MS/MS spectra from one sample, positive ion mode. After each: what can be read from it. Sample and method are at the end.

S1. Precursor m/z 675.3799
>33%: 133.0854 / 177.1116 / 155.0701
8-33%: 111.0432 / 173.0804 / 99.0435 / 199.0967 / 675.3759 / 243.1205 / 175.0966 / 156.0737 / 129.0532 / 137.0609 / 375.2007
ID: C30H59O16+; most likely C30H58O16 as [M+H]+. No structure assigned. RT = 248 s.
Peak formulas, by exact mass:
- 675.3759 C30H59O16+ precursor
- 243.1205 C12H19O5+
- 199.0967 C10H15O4+
- 177.1116 C8H17O4+
- 175.0966 C8H15O4+
- 173.0804 C8H13O4+
- 155.0701 C8H11O3+
- 133.0854 C6H13O3+
- 129.0532 C6H9O3+
- 111.0432 C6H7O2+
- 99.0435 C5H7O2+
Possible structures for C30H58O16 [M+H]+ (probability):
- O=C(CCCCC(=O)OCCOCCOCCOCCOCCOCCO)OCCOCCOCCOCCOCCOCCO (in silico), p=0.06
- O=C(O)CCCCC(=O)OCCOCCOCCOCCOCCOCCOCCOCCOCCOCCOCCOCCO, p=0.03
- OCCOCCOCCOCCOCCOCCOC1COC2C(OCCOCCOCCOCCOCCOCCO)COC12 (in silico), p=0.03
- something else, p=0.88

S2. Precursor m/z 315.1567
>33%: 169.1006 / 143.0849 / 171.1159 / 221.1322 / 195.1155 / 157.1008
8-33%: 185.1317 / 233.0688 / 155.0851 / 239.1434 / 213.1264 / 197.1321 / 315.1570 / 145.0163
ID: Tentative formulas, best first: C19H23O4+, score 0.17. Fragments with one fitting formula: 157.1008 C12H13+, 155.0851 C12H11+, 143.0849 C11H11+. RT = 244 s

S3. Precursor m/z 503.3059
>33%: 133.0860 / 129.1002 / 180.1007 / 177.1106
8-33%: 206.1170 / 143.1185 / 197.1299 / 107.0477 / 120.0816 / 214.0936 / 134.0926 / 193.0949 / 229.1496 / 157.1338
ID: Fragments with one fitting formula: 143.1185 C7H15N2O+, 120.0816 C8H10N+. Possible markers: 120.0816 (phenylalanine immonium). RT = 228 s

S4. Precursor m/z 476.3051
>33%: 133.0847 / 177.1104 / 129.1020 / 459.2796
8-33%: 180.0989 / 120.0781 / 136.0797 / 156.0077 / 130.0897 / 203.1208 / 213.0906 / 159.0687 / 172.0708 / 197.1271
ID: Best ion formula, uncertain: C20H46NO11+. A better scan would help confirm this. RT = 218 s

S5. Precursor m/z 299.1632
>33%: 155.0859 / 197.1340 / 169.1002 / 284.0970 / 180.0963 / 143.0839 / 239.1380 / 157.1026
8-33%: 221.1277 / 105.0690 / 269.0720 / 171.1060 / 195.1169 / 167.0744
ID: Best ion formula, uncertain: C19H23O3+. Some main peaks are unassigned, so the spectrum may be mixed. RT = 247 s

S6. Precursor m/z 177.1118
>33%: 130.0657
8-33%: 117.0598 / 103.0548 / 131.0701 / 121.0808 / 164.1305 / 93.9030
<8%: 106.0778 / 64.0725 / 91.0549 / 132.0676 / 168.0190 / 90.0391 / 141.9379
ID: Best ion formula, uncertain: C8H17O4+. May be an in-source fragment. Some main peaks are unassigned, so the spectrum may be mixed. RT = 252 s

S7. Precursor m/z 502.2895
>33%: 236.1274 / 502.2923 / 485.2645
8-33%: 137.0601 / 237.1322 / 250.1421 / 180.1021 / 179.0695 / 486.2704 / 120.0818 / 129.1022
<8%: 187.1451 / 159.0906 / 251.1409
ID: Best ion formula, uncertain: C27H40N3O6+. A better scan would help confirm this. RT = 239 s.
Peak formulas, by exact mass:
- 502.2923 C27H40N3O6+ precursor
- 485.2645 C27H37N2O6+ (loss of NH3)
- 250.1421 C14H20NO3+
- 236.1274 C13H18NO3+
- 187.1451 C9H19N2O2+
- 179.0695 C10H11O3+
- 159.0906 C10H11N2+
- 137.0601 C8H9O2+
- 129.1022 C6H13N2O+
- 120.0818 C8H10N+
Possible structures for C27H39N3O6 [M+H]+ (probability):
- COc1cc(CCC(=O)NCCCCNCCCNC(=O)CCc2ccc(O)c(OC)c2)ccc1O (in silico), p=0.12
- something else, p=0.88

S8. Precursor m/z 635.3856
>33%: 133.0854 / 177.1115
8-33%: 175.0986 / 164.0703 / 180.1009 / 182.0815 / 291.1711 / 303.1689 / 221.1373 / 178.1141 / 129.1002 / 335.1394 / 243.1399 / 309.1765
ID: Likely HO-PEG14-OH, OCCOCCOCCOCCOCCOCCOCCOCCOCCOCCOCCOCCOCCOCCO (C28H58O15, [M+H]+). Class: Organooxygen compounds. RT = 252 s.
Peak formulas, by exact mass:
- 221.1373 C10H21O5+ (piece *CCOCCOCCOCCOCCO)
- 177.1115 C8H17O4+ (piece *CCOCCOCCOCCO)
- 133.0854 C6H13O3+ (piece *CCOCCOCCO)
Possible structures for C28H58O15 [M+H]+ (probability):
- HO-PEG14-OH, OCCOCCOCCOCCOCCOCCOCCOCCOCCOCCOCCOCCOCCOCCO, p=0.85
- COC(COCCO)COCC(COCC(COCC(COCC(COCC(COCCO)OC)OC)OC)OC)OC, p=0.04
- something else, p=0.11

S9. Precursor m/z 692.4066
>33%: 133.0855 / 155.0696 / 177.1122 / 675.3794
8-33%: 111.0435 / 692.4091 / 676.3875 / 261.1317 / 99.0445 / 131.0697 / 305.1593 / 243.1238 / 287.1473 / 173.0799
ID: Best ion formula, uncertain: C30H62NO16+. RT = 250 s.
Peak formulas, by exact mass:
- 692.4091 C30H62NO16+ precursor
- 675.3794 C30H59O16+ (loss of NH3)
- 305.1593 C14H25O7+
- 287.1473 C14H23O6+
- 261.1317 C12H21O6+
- 243.1238 C12H19O5+
- 177.1122 C8H17O4+
- 173.0799 C8H13O4+
- 155.0696 C8H11O3+
- 133.0855 C6H13O3+
- 131.0697 C6H11O3+
- 111.0435 C6H7O2+
- 99.0445 C5H7O2+

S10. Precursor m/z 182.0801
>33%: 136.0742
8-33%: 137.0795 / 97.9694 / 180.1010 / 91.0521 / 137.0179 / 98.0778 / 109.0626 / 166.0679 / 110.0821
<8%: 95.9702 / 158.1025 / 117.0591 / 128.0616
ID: C9H12NO3+; most likely C9H11NO3 as [M+H]+. No structure assigned. RT = 254 s.
Peak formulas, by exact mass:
- 136.0742 C8H10NO+ (loss of CH2O2)

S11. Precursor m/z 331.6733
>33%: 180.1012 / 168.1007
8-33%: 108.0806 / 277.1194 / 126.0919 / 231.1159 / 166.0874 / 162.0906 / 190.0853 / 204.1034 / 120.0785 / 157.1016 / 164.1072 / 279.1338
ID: Fragments with one fitting formula: 126.0919 C7H12NO+, 108.0806 C7H10N+. RT = 247 s

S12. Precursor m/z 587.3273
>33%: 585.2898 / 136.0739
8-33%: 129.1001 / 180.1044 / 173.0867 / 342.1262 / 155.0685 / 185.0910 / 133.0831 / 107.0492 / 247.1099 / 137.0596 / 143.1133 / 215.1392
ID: No annotation. RT = 238 s

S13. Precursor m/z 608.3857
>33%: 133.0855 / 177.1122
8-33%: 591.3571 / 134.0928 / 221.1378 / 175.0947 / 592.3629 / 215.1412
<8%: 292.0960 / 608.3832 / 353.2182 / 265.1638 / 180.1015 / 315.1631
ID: Likely HO-PEG13-OH, OCCOCCOCCOCCOCCOCCOCCOCCOCCOCCOCCOCCOCCO (C26H54O14, [M+NH4]+). Class: Organooxygen compounds. RT = 245 s.
Peak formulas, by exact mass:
- 608.3832 C26H58NO14+ precursor
- 591.3571 C26H55O14+ (loss of NH3)
- 315.1631 C12H27O9+
- 265.1638 C12H25O6+ (piece *CCOCCOCCOCCOCCOCCO)
- 221.1378 C10H21O5+ (piece *CCOCCOCCOCCOCCO)
- 215.1412 C15H19O+
- 177.1122 C8H17O4+ (piece *CCOCCOCCOCCO)
- 133.0855 C6H13O3+ (piece *CCOCCOCCO)
Possible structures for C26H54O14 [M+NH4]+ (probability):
- HO-PEG13-OH, OCCOCCOCCOCCOCCOCCOCCOCCOCCOCCOCCOCCOCCO, p=0.71
- something else, p=0.29

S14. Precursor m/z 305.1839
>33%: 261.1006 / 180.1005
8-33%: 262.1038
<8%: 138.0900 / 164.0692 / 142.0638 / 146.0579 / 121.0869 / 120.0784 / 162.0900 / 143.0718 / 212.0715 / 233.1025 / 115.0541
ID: Best ion formula, uncertain: C17H25N2O3+. A better scan would help confirm this. Some main peaks are unassigned, so the spectrum may be mixed. RT = 255 s

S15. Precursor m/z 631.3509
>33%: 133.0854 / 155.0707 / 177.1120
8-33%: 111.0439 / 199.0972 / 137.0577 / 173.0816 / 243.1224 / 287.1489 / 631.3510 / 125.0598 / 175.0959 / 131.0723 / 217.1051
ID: C28H55O15+; most likely C28H54O15 as [M+H]+. No structure assigned. RT = 241 s.
Peak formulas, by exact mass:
- 631.3510 C28H55O15+ precursor
- 287.1489 C14H23O6+
- 243.1224 C12H19O5+
- 217.1051 C10H17O5+
- 199.0972 C10H15O4+
- 177.1120 C8H17O4+
- 175.0959 C8H15O4+
- 173.0816 C8H13O4+
- 155.0707 C8H11O3+
- 133.0854 C6H13O3+
- 125.0598 C7H9O2+
- 111.0439 C6H7O2+
Possible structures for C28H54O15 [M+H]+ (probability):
- OCCOCCOCCOCCOCCOCCOC1COC2C(OCCOCCOCCOCCOCCO)COC12 (in silico), p=0.05
- O=C(O)CCCCC(=O)OCCOCCOCCOCCOCCOCCOCCOCCOCCOCCOCCO, p=0.04
- O=C(CCCCC(=O)OCCOCCOCCOCCOCCOCCO)OCCOCCOCCOCCOCCO (in silico), p=0.03
- something else, p=0.88

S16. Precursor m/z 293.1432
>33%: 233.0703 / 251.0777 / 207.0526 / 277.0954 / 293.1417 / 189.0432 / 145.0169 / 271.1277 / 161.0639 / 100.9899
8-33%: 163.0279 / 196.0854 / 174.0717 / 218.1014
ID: Reads as calcium adduct ion (CaC15H25O3+). RT = 236 s

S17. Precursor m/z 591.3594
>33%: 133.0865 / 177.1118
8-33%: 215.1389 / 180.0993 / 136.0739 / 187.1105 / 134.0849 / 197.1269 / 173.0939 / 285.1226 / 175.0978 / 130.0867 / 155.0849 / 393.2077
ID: Likely HO-PEG13-OH, OCCOCCOCCOCCOCCOCCOCCOCCOCCOCCOCCOCCOCCO (C26H54O14, [M+H]+). RT = 245 s.
Peak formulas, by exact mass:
- 187.1105 C13H15O+
- 177.1118 C8H17O4+ (piece *CCOCCOCCOCCO)
- 155.0849 C12H11+
- 133.0865 C6H13O3+ (piece *CCOCCOCCO)
Possible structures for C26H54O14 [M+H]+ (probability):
- HO-PEG13-OH, OCCOCCOCCOCCOCCOCCOCCOCCOCCOCCOCCOCCOCCO, p=0.81
- something else, p=0.19

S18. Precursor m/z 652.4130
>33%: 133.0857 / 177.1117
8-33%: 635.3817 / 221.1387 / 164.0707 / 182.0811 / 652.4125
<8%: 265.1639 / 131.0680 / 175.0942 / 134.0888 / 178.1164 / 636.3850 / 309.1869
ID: Likely HO-PEG14-OH, OCCOCCOCCOCCOCCOCCOCCOCCOCCOCCOCCOCCOCCOCCO (C28H58O15, [M+NH4]+). Class: Organooxygen compounds. RT = 251 s.
Peak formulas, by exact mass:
- 652.4125 C28H62NO15+ precursor
- 635.3817 C28H59O15+ (loss of NH3)
- 309.1869 C21H25O2+
- 265.1639 C12H25O6+ (piece *CCOCCOCCOCCOCCOCCO)
- 221.1387 C10H21O5+ (piece *CCOCCOCCOCCOCCO)
- 182.0811 C9H12NO3+
- 177.1117 C8H17O4+ (piece *CCOCCOCCOCCO)
- 164.0707 C9H10NO2+
- 133.0857 C6H13O3+ (piece *CCOCCOCCO)
Possible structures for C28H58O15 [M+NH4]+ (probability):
- HO-PEG14-OH, OCCOCCOCCOCCOCCOCCOCCOCCOCCOCCOCCOCCOCCOCCO, p=0.81
- something else, p=0.19

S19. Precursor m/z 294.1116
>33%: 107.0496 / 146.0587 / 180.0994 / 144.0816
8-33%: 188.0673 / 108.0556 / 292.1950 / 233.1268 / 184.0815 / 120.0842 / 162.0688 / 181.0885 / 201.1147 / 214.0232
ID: Best ion formula, uncertain: C18H16NO3+. A better scan would help confirm this. Some main peaks are unassigned, so the spectrum may be mixed. RT = 259 s

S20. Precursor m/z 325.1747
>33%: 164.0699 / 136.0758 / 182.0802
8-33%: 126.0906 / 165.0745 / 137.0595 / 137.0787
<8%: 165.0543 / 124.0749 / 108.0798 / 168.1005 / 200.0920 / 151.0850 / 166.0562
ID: Best ion formula, uncertain: C16H25N2O5+. This spectrum alone may not be enough to confirm it. RT = 228 s.
Peak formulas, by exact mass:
- 200.0920 C9H14NO4+ (loss of C7H11NO)
- 182.0802 C9H12NO3+ (loss of C7H13NO2)
- 168.1005 C9H14NO2+ (loss of C7H11NO3)
- 165.0543 C9H9O3+ (loss of C7H16N2O2)
- 164.0699 C9H10NO2+ (loss of C7H15NO3)
- 137.0595 C8H9O2+ (loss of C8H16N2O3)
- 136.0758 C8H10NO+ (loss of C8H15NO4)
- 126.0906 C7H12NO+ (loss of C9H13NO4)
- 124.0749 C7H10NO+
- 108.0798 C7H10N+

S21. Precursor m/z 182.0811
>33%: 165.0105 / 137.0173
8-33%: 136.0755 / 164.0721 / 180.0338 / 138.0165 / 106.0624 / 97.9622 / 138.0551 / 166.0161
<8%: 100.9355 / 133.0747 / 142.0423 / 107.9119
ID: C9H12NO3+; most likely C9H11NO3 as [M+H]+. No structure assigned. Some main peaks are unassigned, so the spectrum may be mixed. RT = 221 s

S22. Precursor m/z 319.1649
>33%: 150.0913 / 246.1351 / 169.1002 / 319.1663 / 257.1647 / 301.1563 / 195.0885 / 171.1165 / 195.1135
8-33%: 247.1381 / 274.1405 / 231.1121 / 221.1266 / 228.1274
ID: C17H23N2O4+; most likely C17H22N2O4 as [M+H]+. No structure assigned. RT = 249 s.
Peak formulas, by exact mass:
- 319.1663 C17H23N2O4+ precursor
- 301.1563 C17H21N2O3+ (loss of H2O)
- 257.1647 C16H21N2O+ (loss of CH2O3)
- 231.1121 C13H15N2O2+ (loss of C4H8O2)
- 221.1266 C12H17N2O2+ (loss of C5H6O2)
- 195.1135 C10H15N2O2+ (loss of C7H8O2)
- 171.1165 C13H15+ (loss of C4H8N2O4)
- 169.1002 C13H13+ (loss of C4H10N2O4)
- 150.0913 C9H12NO+ (loss of C8H11NO3)

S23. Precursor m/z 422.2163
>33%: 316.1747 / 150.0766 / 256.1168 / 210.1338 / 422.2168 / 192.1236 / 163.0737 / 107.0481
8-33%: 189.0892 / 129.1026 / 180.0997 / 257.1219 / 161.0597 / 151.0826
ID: Composition C22H32NO7+; not identified further. A better scan would help confirm this. RT = 219 s.
Peak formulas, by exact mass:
- 422.2168 C22H32NO7+ precursor
- 316.1747 C15H26NO6+ (loss of C7H6O)
- 256.1168 C12H18NO5+ (loss of C10H14O2)
- 210.1338 C8H20NO5+
- 192.1236 C8H18NO4+
- 189.0892 C12H13O2+
- 161.0597 C10H9O2+
- 150.0766 C5H12NO4+
- 107.0481 C7H7O+

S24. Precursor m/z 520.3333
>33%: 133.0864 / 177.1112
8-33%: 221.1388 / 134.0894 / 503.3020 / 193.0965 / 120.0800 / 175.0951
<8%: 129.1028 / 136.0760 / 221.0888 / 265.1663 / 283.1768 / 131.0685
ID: Likely undecaethylene glycol, OCCOCCOCCOCCOCCOCCOCCOCCOCCOCCOCCO (C22H46O12, [M+NH4]+). Class: Organooxygen compounds. RT = 228 s.
Peak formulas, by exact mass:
- 503.3020 C22H47O12+ (loss of NH3)
- 221.1388 C10H21O5+ (piece *CCOCCOCCOCCOCCO)
- 177.1112 C8H17O4+ (piece *CCOCCOCCOCCO)
- 175.0951 C8H15O4+
- 133.0864 C6H13O3+ (piece *CCOCCOCCO)
Possible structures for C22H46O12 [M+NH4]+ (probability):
- undecaethylene glycol, OCCOCCOCCOCCOCCOCCOCCOCCOCCOCCOCCO, p=0.85
- something else, p=0.15

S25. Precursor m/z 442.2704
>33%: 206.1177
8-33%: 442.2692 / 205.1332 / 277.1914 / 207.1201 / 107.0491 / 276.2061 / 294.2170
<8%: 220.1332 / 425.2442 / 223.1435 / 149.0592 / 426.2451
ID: C25H36N3O4+; most likely C25H35N3O4 as [M+H]+. No structure assigned. Class: Phenols. RT = 220 s.
Peak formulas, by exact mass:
- 442.2692 C25H36N3O4+ precursor
- 425.2442 C25H33N2O4+ (loss of NH3)
- 294.2170 C16H28N3O2+ (loss of C9H8O2)
- 277.1914 C16H25N2O2+ (loss of C9H11NO2)
- 276.2061 C16H26N3O+ (loss of C9H10O3)
- 223.1435 C12H19N2O2+
- 220.1332 C13H18NO2+
- 206.1177 C12H16NO2+
- 205.1332 C12H17N2O+
- 149.0592 C9H9O2+
- 107.0491 C7H7O+
Possible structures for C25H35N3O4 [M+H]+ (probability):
- NCCCCN(CCCNC(=O)CCc1ccc(O)cc1)C(=O)CCc1ccc(O)cc1 (in silico), p=0.11
- O=C(CCc1ccc(O)cc1)NCCCCNCCCNC(=O)CCc1ccc(O)cc1 (in silico), p=0.05
- something else, p=0.84

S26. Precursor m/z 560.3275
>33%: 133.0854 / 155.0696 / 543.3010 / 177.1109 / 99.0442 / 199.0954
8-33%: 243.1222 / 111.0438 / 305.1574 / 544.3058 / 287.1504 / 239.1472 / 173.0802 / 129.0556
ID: C24H50NO13+; most likely C24H46O13 as [M+NH4]+. No structure assigned. RT = 224 s.
Peak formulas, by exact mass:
- 543.3010 C24H47O13+ (loss of NH3)
- 305.1574 C14H25O7+
- 287.1504 C14H23O6+
- 243.1222 C12H19O5+
- 239.1472 C10H23O6+
- 199.0954 C10H15O4+
- 177.1109 C8H17O4+
- 173.0802 C8H13O4+
- 155.0696 C8H11O3+
- 133.0854 C6H13O3+
- 129.0556 C6H9O3+
- 111.0438 C6H7O2+
- 99.0442 C5H7O2+

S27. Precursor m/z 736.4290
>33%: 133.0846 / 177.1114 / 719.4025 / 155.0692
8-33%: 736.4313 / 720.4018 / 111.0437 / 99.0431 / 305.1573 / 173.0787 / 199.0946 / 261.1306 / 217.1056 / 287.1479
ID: Best ion formula, uncertain: C32H66NO17+. RT = 256 s.
Peak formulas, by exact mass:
- 736.4313 C32H66NO17+ precursor
- 720.4018 C31H62NO17+ (loss of CH4)
- 719.4025 C32H63O17+ (loss of NH3)
- 305.1573 C14H25O7+
- 287.1479 C14H23O6+
- 217.1056 C10H17O5+
- 177.1114 C8H17O4+
- 155.0692 C8H11O3+
- 133.0846 C6H13O3+
- 111.0437 C6H7O2+
- 99.0431 C5H7O2+

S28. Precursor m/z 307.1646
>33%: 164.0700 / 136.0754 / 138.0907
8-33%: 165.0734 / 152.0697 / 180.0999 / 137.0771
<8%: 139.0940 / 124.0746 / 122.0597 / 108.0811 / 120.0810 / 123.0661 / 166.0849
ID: Composition C16H23N2O4+; not identified further. A better scan would help confirm this. RT = 240 s.
Peak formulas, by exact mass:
- 164.0700 C9H10NO2+ (loss of C7H13NO2)
- 152.0697 C8H10NO2+ (loss of C8H13NO2)
- 138.0907 C8H12NO+ (loss of C8H11NO3)
- 136.0754 C8H10NO+ (loss of C8H13NO3)
- 124.0746 C7H10NO+ (loss of C9H13NO3)
- 122.0597 C7H8NO+ (loss of C9H15NO3)

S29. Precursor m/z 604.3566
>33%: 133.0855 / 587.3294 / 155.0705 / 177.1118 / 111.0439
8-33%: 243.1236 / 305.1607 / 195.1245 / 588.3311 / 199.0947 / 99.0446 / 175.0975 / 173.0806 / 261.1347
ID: Best ion formula, uncertain: C26H54NO14+. A better scan would help confirm this. RT = 232 s.
Peak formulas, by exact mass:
- 587.3294 C26H51O14+ (loss of NH3)
- 305.1607 C14H25O7+
- 261.1347 C12H21O6+
- 243.1236 C12H19O5+
- 199.0947 C10H15O4+
- 177.1118 C8H17O4+
- 175.0975 C8H15O4+
- 173.0806 C8H13O4+
- 155.0705 C8H11O3+
- 133.0855 C6H13O3+
- 111.0439 C6H7O2+
- 99.0446 C5H7O2+

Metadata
The study covers: Homo sapiens, Rattus norvegicus
Mass spectrometer: maXis
Preparation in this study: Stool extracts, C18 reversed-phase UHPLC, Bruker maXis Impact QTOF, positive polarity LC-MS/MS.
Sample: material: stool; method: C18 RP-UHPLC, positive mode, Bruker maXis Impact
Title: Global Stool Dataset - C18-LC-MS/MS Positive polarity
Keywords: Stool
